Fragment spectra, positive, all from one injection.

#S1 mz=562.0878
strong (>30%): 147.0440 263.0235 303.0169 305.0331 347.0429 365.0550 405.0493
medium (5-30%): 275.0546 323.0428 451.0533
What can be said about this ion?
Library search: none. Formula candidates: C21H24NO15S+ (100% of fragment height). RT = 5.3 min

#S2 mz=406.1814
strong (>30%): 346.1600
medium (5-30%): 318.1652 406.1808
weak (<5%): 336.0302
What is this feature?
Ion formula probably C25H25FNO3+. Confidence 0.63. RT = 5.5 min.
Chance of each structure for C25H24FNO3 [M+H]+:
  CC(=O)OC1c2c(cc(-c3ccc(C)cc3)n2-c2ccc(F)cc2)C(=O)CC1(C)C, p=0.42
  CC(=O)OC1c2c(cc(-c3ccc(F)cc3)n2-c2ccc(C)cc2)C(=O)CC1(C)C, p=0.09
  other, p=0.49
Peaks:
  318.1652 C22H21FN+ (loss of C3H4O3)
  346.1600 C23H21FNO+ (loss of C2H4O2)
  406.1808 precursor

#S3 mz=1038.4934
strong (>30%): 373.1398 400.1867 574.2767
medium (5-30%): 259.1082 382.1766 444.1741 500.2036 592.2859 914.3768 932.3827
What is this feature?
Ion formula probably C50H78NaO21+. What was isolated is the M+1 isotope of that ion. Confidence 0.73. RT = 6.0 min

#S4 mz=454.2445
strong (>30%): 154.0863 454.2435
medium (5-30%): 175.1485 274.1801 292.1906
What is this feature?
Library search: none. Formula candidates: C23H36NO8+ (100% of fragment height). If C23H36NO8+: assigned ions: 292.1906 C17H26NO3+, 274.1801 C17H24NO2+, 175.1485 C13H19+, 154.0863 C8H12NO2+. Losses from the precursor: C6H10O5 to 292.1906, C6H12O6 to 274.1801. RT = 1.9 min

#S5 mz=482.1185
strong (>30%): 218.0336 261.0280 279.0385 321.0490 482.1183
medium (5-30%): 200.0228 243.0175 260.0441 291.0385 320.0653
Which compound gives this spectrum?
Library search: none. No formula scored well. Losses from the precursor: C6H10O5 to 320.0653, C8H13NO5 to 279.0385. RT = 1.8 min

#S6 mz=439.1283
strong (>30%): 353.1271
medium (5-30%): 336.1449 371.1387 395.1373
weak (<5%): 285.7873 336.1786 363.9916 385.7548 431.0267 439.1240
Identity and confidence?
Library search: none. Formula candidates: C18H23N4O7S+ (55% of fragment height). Losses from the precursor: CO2 to 395.1373, C3H2O3 to 353.1271. RT = 6.0 min

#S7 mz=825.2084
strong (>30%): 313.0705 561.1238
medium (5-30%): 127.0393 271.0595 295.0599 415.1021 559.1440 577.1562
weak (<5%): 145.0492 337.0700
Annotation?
C36H41O22+; most likely C36H40O22 as [M+H]+. No structure assigned. Likely class: Flavonoids. Confidence 0.87. RT = 4.5 min.
Peaks:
  127.0393 C6H7O3+
  145.0492 C6H9O4+
  271.0595 C15H11O5+
  295.0599 C17H11O5+
  313.0705 C17H13O6+
  337.0700 C19H13O6+
  415.1021 C21H19O9+
  559.1440 C27H27O13+
  561.1238 C26H25O14+
  577.1562 C27H29O14+

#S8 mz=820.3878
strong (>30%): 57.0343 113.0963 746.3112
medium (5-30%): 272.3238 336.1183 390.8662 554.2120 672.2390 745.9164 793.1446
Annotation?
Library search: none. No formula scored well. Fragments with one fitting formula: 113.0963 C7H13O+, 57.0343 C3H5O+. RT = 5.8 min

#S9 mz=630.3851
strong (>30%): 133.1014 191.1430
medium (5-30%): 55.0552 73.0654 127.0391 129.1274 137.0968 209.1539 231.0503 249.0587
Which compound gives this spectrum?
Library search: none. Formula candidates: C32H56NO11+ (75% of fragment height). If C32H56NO11+: main product ions: 231.0503 C9H11O7+, 209.1539 C13H21O2+, 191.1430 C13H19O+, 137.0968 C9H13O+, 133.1014 C10H13+, 129.1274 C8H17O+, 127.0391 C6H7O3+, 73.0654 C4H9O+, 55.0552 C4H7+. RT = 7.2 min

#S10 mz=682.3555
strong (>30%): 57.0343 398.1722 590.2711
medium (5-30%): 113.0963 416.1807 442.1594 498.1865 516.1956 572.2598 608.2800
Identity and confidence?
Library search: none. No formula scored well. Fragments with one fitting formula: 113.0963 C7H13O+, 57.0343 C3H5O+. RT = 5.6 min

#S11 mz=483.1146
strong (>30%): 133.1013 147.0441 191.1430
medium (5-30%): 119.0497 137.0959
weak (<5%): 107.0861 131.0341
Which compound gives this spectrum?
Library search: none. Formula candidates: C21H23O13+ (84% of fragment height); C22H27O8S2+ (84% of fragment height). The first would be C21H22O13 as [M+H]+. If C21H23O13+: fragment formulas: 191.1430 C13H19O+, 147.0441 C9H7O2+, 137.0959 C9H13O+, 133.1013 C10H13+, 131.0341 C5H7O4+, 119.0497 C8H7O+. RT = 5.3 min

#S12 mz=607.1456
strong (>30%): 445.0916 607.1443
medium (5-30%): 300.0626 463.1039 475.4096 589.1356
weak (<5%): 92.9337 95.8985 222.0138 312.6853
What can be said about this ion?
Ion formula probably C28H29O15+. What was isolated is the M+2 isotope of that ion. Confidence 0.63. RT = 6.0 min

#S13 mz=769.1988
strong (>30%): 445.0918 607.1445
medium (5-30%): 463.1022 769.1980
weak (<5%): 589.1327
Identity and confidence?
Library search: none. No formula scored well. Losses from the precursor: C6H10O5 to 607.1445, C12H20O10 to 445.0918. RT = 5.4 min

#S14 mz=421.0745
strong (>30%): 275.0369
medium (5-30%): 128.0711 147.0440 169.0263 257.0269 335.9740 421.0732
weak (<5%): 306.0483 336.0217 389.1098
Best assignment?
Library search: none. No formula scored well. Fragments with one fitting formula: 128.0711 C6H10NO2+. RT = 4.1 min

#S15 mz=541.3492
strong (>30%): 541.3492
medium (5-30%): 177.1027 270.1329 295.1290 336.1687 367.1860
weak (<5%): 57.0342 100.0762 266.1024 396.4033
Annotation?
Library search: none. Formula candidates: C28H49N2O8+ (70% of fragment height). Fragments with one fitting formula: 100.0762 C5H10NO+, 57.0342 C3H5O+. RT = 6.3 min

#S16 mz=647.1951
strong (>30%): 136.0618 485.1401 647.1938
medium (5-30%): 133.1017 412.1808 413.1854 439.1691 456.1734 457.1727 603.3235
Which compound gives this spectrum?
Ion formula probably C29H36NaO15+. This scan alone may not settle the call. RT = 5.1 min

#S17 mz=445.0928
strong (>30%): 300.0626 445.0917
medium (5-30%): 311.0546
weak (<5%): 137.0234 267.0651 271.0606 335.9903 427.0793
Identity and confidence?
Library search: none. Formula candidates: C25H17O8+ (73% of fragment height); C20H22NaO8S+ (73% of fragment height). The first would be C25H16O8 as [M+H]+. If C25H17O8+: fragments: 311.0546 C17H11O6+, 137.0234 C7H5O3+. RT = 5.4 min

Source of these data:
Organism or sample type: Bowiea volubilis
Mass spectrometer: Orbitrap Fusion
Sample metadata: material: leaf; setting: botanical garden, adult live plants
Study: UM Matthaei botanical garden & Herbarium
Tags: Plant peptides
Accession: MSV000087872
